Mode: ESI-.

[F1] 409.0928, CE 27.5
strong (>30%): 365.1027 [C21H17O6- (loss of CO2)]
medium (5-30%): 409.0929 [C22H17O8- (precursor)] 366.1058 333.0764 [C20H13O5- (loss of C2H4O3)] 324.0641 321.0402 277.0505 [C17H9O4-] 265.0504 [C16H9O4-] 235.0395
weak (<5%): 350.0784 317.0459 309.0401 [C17H9O6-] 305.0814 293.0441 292.0381 291.0648 278.0942 253.0507 249.0555 237.0560 233.0605 [C16H9O2-] 211.0401
Call: Likely formula C22H18O8 ([M-H]-, ion C22H17O8-).

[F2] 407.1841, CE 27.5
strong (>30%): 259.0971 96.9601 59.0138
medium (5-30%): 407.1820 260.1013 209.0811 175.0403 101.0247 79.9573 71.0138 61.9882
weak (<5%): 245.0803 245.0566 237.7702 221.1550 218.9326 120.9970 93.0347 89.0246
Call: Fragments with one fitting formula: 101.0247 C4H5O3-, 71.0138 C3H3O2-, 59.0138 C2H3O2-. No confident formula. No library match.

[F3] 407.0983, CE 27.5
strong (>30%): 245.0453 [C13H9O5-]
medium (5-30%): 407.0991 [C19H19O10- (precursor)] 246.0487 201.0557 [C12H9O3-] 161.0246 [C9H5O3-] 151.0037 125.0246 [C6H5O3-] 107.0139 65.0026 [C4HO-] 59.0132 [C2H3O2-]
weak (<5%): 159.0454 135.0452 116.9284 93.0346 [C6H5O-] 89.0244 83.0139 [C4H3O2-] 71.0138
Call: Tentatively O=C(c1cccc(O)c1)c1c(O)cc(O)cc1OC1OC(CO)C(O)C(O)C1O or a related isomer (C19H20O10, [M-H]-). Class: Organooxygen compounds.
Chance of each structure for C19H20O10 [M-H]-: O=C(c1cccc(O)c1)c1c(O)cc(O)cc1OC1OC(CO)C(O)C(O)C1O: 10% | something else: 90%

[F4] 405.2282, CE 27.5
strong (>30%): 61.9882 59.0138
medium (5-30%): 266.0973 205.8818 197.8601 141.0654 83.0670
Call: Tentative composition C23H33O6-. Much of the strong signal is not assigned to this ion.

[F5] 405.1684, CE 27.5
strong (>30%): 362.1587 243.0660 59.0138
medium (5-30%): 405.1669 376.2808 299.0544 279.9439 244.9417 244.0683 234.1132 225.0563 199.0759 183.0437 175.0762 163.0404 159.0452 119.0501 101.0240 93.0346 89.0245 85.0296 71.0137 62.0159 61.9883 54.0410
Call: Fragments with one fitting formula: 119.0501 C8H7O-, 93.0346 C6H5O-, 89.0245 C3H5O3-, 85.0296 C4H5O2-, 71.0137 C3H3O2-, 59.0138 C2H3O2-. No confident formula. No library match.

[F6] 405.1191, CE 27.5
strong (>30%): 153.0193 [C7H5O4-] 135.0089 109.0295 [C6H5O2-] 91.0190
medium (5-30%): 405.1191 [C20H21O9- (precursor)] 297.0614 [C13H13O8-] 243.0660 [C14H11O4-]
weak (<5%): 207.1024 177.0191 175.0401 154.0229 137.0244 [C7H5O3-] 136.0118 123.0091 121.0293 108.0217 107.0503 65.0397 59.0138
Call: Tentatively O=C(OCc1ccccc1)c1ccc(OC2OC(CO)C(O)C(O)C2O)cc1O or a related isomer (C20H22O9, [M-H]-).
Chance of each structure for C20H22O9 [M-H]-: O=C(OCc1ccccc1)c1c(O)cccc1OC1OC(CO)C(O)C(O)C1O: 30% | O=C(OCc1ccccc1)c1ccc(OC2OC(CO)C(O)C(O)C2O)cc1O: 3% | trichocarpin, O=C(OCc1ccccc1)c1cc(O)ccc1OC1OC(CO)C(O)C(O)C1O: 3% | something else: 64%

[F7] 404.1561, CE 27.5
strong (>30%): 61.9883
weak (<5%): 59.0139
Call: Tentative composition C17H26NO10-.

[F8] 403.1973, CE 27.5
strong (>30%): 229.1444 [C12H21O4-] 211.1339 [C12H19O3-]
medium (5-30%): 403.1969 [C19H31O9- (precursor)] 230.1480 173.0456 [C7H9O5-] 167.1441 [C11H19O-] 137.0245 [C7H5O3-]
weak (<5%): 287.0559 241.0873 212.1377 191.0555 165.0197 155.0352 116.9287 111.0452 93.0347 61.9883
Call: Tentative composition C19H31O9-. The call may need more than this one scan.

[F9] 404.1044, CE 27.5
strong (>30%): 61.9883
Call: Tentative composition C12H22NO14-.

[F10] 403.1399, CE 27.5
strong (>30%): 241.0870 [C15H13O3-] 225.0557 [C14H9O3-]
medium (5-30%): 242.0902 226.0622
weak (<5%): 183.1387 137.0243
Call: Tentatively Desoxyrhaponticin, COc1ccc(C=Cc2cc(O)cc(OC3OC(CO)C(O)C(O)C3O)c2)cc1 or a related isomer (C21H24O8, [M-H]-). Class: Stilbenes.
Chance of each structure for C21H24O8 [M-H]-: Desoxyrhaponticin, COc1ccc(C=Cc2cc(O)cc(OC3OC(CO)C(O)C(O)C3O)c2)cc1: 27% | Pinostilbenoside, COc1cc(O)cc(C=Cc2ccc(OC3OC(CO)C(O)C(O)C3O)cc2)c1: 12% | 5-O-methyl-(E)-resveratrol 3-O-glucopyranoside, COc1cc(C=Cc2ccc(O)cc2)cc(OC2OC(CO)C(O)C(O)C2O)c1: 6% | something else: 55%

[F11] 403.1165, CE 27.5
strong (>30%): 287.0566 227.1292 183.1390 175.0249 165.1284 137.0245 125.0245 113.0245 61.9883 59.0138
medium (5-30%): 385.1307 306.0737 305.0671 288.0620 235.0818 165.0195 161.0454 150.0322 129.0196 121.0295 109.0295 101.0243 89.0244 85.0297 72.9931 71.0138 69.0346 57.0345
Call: Fragments with one fitting formula: 165.1284 C11H17O-, 129.0196 C5H5O4-, 125.0245 C6H5O3-, 113.0245 C5H5O3-, 109.0295 C6H5O2-, 101.0243 C4H5O3-, 89.0244 C3H5O3-, 85.0297 C4H5O2-, 72.9931 C2HO3-, 71.0138 C3H3O2-, 69.0346 C4H5O-, 59.0138 C2H3O2-, 57.0345 C3H5O-. Often a marker: 113.0245 (hexuronic acid or hexose fragment); isomers are possible. No confident formula. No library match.

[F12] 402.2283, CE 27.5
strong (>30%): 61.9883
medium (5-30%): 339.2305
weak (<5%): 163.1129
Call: Candidate ion formulas, none certain: C23H32NO5- (64% of fragment height). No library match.

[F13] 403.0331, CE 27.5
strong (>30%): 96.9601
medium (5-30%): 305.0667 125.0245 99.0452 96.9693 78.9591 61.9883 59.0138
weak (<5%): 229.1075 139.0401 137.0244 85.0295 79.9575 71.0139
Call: Fragments with one fitting formula: 125.0245 C6H5O3-, 99.0452 C5H7O2-, 59.0138 C2H3O2-. No confident formula. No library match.

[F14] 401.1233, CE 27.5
strong (>30%): 303.0510 [C15H11O7- (loss of C6H10O)] 251.1133 166.0270 [C8H6O4-•] 165.0192 [C8H5O4-] 138.0325 [C7H6O3-•] 137.0244 [C7H5O3-] 125.0246 [C6H5O3-] 113.0246 [C5H5O3-] 101.0245 [C4H5O3-] 89.0244 [C3H5O3-] 71.0138 [C3H3O2-] 59.0138 [C2H3O2-]
medium (5-30%): 383.1134 [C21H19O7- (loss of H2O)] 341.1091 304.0577 285.0409 [C15H9O6-] 281.1035 [C14H17O6-] 269.1027 [C13H17O6-] 239.0541 235.0966 217.0868 [C13H13O3-] 167.0349 [C8H7O4-] 161.0454 [C6H9O5-] 109.0295 [C6H5O2-] 85.0296 [C4H5O2-] 83.0138 [C4H3O2-] 73.0294 [C3H5O2-] 57.0345 [C3H5O-]
Call: Tentative composition C21H21O8-.

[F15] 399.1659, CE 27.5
strong (>30%): 267.1237 [C14H19O5-] 223.1339 [C13H19O3-] 59.0138 [C2H3O2-]
medium (5-30%): 399.1671 [C19H27O9- (precursor)] 355.1398 [C17H23O8- (loss of C2H4O)] 265.1082 [C14H17O5-] 247.0970 207.1025 [C12H15O3-] 149.0461 [C5H9O5-] 123.0452 [C7H7O2-]
weak (<5%): 268.1264 267.1547 224.1369 219.1022 [C13H15O3-] 165.0915 [C10H13O2-] 163.1129 [C11H15O-] 161.1333 161.0452 123.0817 101.0244 99.0088 93.0341 87.0083 85.0297 71.0138 [C3H3O2-] 57.0344 [C3H5O-]
Call: Likely formula C19H28O9 ([M-H]-, ion C19H27O9-).

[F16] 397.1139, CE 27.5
strong (>30%): 173.0454 [C7H9O5-]
medium (5-30%): 223.0611 [C11H11O5-] 164.0479 [C9H8O3-•] 149.0244 [C8H5O3-] 93.0346 [C6H5O-]
weak (<5%): 397.1129 [C18H21O10- (precursor)] 174.0489 155.0350 [C7H7O4-] 137.0243 [C7H5O3-] 121.0298 111.0452 [C6H7O2-] 71.0139 67.0189 [C4H3O-] 59.0137
Call: Tentatively 4-Sinapoylquinic acid, COc1cc(C=CC(=O)OC2C(O)CC(O)(C(=O)O)CC2O)cc(OC)c1O or a related isomer (C18H22O10, [M-H]-). Class: Organooxygen compounds.
Chance of each structure for C18H22O10 [M-H]-: 4-Sinapoylquinic acid, COc1cc(C=CC(=O)OC2C(O)CC(O)(C(=O)O)CC2O)cc(OC)c1O: 30% | 3-O-sinapoylquinic acid, COc1cc(C=CC(=O)OC2CC(O)(C(=O)O)CC(O)C2O)cc(OC)c1O: 8% | something else: 62%

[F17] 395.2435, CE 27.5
strong (>30%): 277.2171 [C18H29O2-]
medium (5-30%): 278.2206
Call: Tentative composition C22H35O6-.

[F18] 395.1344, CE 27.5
strong (>30%): 395.1344 [C19H23O9- (precursor)] 233.0817 [C13H13O4-]
medium (5-30%): 234.0852 204.0426 [C11H8O4-•] 189.0921 [C12H13O2-]
weak (<5%): 203.0348 [C11H7O4-] 149.0244 63.0239
Call: Tentatively CCC(C)c1cc(=O)c2c(O)cc(OC3OC(CO)C(O)C(O)C3O)cc2o1 or a related isomer (C19H24O9, [M-H]-). Class: Organooxygen compounds.
Chance of each structure for C19H24O9 [M-H]-: CCC(C)c1cc(=O)c2c(O)cc(OC3OC(CO)C(O)C(O)C3O)cc2o1: 21% | something else: 79%

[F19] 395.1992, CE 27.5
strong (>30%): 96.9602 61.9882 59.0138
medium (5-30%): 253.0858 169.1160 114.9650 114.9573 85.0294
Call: Tentative composition C22H32ClO4-.

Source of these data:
Species named by the depositors: Biancaea decapetala
Instrument: Q Exactive
Title: Reference metabolome of Biancaea decapetala, several tissues, redundant spectra removed
